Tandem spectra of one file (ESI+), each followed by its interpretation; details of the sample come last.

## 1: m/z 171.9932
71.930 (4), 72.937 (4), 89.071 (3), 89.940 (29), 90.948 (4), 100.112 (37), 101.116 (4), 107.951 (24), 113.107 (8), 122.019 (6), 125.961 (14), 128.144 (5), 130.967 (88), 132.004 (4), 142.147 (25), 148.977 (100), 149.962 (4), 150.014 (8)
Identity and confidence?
Reads as inorganic or metal-containing ion. Elutes at 275 s.

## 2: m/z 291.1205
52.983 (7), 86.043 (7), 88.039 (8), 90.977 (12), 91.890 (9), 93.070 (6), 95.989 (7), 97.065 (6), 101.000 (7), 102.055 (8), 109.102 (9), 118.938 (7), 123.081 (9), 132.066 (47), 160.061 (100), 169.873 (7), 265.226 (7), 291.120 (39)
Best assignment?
The ion is C14H20NaO5+. Another ion of the same compound would help confirm this. Much of the strong signal is not assigned to this ion. Elutes at 272 s.

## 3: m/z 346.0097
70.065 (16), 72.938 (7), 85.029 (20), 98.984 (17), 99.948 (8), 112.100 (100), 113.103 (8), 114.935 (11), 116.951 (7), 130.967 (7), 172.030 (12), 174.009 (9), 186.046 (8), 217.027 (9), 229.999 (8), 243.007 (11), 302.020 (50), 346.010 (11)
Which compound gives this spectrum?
Likely iron adduct ion: FeC10H14N2O8+. Elutes at 274 s.

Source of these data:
Species: Homo sapiens
MS platform: Q Exactive
Study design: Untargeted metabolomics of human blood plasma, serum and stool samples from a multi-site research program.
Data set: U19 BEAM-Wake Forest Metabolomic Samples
